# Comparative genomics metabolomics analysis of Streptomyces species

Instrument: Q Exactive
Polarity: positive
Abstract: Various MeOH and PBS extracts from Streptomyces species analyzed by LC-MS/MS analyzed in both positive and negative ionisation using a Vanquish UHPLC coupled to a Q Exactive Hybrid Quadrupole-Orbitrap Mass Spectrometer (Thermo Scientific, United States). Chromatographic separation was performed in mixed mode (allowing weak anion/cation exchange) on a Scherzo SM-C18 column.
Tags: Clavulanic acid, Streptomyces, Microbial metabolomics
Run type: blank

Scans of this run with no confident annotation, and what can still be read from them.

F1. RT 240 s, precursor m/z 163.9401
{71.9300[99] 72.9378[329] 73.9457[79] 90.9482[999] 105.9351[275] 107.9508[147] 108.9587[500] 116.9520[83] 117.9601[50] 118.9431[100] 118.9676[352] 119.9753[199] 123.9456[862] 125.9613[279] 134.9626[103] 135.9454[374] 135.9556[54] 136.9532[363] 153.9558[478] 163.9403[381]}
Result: Reads as inorganic or metal-containing ion.

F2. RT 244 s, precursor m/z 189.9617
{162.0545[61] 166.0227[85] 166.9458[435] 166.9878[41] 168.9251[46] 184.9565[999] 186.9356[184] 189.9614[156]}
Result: Reads as inorganic or metal-containing ion.

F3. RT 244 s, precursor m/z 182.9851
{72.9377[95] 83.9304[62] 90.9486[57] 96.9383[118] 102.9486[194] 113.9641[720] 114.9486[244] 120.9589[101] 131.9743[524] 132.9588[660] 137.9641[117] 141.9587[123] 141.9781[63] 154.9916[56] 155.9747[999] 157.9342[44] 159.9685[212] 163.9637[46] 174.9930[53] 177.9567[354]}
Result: Reads as inorganic or metal-containing ion.

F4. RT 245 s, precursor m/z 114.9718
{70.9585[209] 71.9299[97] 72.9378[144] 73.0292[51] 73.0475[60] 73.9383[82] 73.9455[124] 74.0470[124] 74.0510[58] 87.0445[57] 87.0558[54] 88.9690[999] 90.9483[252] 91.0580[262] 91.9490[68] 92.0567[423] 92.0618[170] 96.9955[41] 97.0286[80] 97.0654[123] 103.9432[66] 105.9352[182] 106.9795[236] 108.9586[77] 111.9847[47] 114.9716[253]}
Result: Probably not a sample metabolite as such: iron adduct ion, FeC2H5NO+.

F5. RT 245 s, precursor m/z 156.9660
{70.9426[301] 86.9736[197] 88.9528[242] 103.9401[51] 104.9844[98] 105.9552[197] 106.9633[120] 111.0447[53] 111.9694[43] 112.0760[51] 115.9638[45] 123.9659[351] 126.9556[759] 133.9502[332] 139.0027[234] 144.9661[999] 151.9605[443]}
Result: Reads as inorganic or metal-containing ion.

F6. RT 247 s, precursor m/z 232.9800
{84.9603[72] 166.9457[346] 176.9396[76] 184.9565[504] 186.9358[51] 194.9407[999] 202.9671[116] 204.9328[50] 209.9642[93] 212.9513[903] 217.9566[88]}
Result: Reads as inorganic or metal-containing ion.

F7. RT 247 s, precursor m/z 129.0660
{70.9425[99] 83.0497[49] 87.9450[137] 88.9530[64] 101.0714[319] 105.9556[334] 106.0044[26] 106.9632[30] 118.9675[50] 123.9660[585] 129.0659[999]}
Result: Composition C5H9N2O2+; not identified further.

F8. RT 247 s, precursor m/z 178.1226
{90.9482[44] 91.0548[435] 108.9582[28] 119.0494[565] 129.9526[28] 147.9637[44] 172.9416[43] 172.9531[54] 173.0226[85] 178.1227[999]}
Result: Ion formula probably C11H16NO+. This ion alone may not settle the call.
Assigned peaks: 91.0548 C7H7+ (C4H9NO lost) | 119.0494 C8H7O+ (C3H9N lost) | 178.1227 precursor

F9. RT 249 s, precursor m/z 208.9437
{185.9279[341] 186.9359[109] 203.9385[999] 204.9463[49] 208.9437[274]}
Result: Reads as inorganic or metal-containing ion.

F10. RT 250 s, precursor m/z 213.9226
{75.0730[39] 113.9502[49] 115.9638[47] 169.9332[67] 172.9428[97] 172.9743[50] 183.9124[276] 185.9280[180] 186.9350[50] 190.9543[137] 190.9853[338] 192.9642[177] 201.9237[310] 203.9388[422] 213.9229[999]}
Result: Reads as inorganic or metal-containing ion.

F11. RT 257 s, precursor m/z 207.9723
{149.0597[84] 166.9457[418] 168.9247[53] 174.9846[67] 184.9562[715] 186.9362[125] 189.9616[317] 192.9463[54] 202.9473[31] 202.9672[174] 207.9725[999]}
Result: Reads as inorganic or metal-containing ion.

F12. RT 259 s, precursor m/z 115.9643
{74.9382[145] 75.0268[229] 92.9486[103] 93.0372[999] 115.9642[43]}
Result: Reads as inorganic or metal-containing ion. This scan alone may not settle the call.

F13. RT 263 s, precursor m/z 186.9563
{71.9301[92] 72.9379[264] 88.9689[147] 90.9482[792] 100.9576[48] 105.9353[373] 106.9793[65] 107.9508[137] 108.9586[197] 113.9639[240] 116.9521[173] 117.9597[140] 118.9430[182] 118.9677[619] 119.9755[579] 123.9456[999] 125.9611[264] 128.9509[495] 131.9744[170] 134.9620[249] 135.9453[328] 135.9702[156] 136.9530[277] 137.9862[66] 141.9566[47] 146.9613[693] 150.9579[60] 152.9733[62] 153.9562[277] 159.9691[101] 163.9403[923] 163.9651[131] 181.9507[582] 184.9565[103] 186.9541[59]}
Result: Reads as inorganic or metal-containing ion.

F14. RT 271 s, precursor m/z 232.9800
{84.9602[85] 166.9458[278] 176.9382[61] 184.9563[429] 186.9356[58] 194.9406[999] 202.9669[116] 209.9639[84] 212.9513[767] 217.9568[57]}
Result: Reads as inorganic or metal-containing ion.

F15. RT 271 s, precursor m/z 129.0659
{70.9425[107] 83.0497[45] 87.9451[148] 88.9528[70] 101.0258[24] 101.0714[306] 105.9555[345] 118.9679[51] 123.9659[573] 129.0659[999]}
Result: Composition C5H9N2O2+; not identified further.

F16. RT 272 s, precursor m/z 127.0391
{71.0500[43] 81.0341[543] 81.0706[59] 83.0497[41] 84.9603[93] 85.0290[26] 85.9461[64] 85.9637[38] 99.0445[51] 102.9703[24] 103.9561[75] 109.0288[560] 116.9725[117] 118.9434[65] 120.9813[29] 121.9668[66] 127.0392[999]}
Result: Composition C6H7O3+; not identified further. This scan alone may not settle the call.
Assigned peaks: 71.0500 C4H7O+ (C2O2 lost) | 81.0341 C5H5O+ (CH2O2 lost) | 83.0497 C5H7O+ (CO2 lost) | 85.0290 C4H5O2+ (C2H2O lost) | 99.0445 C5H7O2+ (CO lost) | 109.0288 C6H5O2+ (H2O lost) | 127.0392 precursor
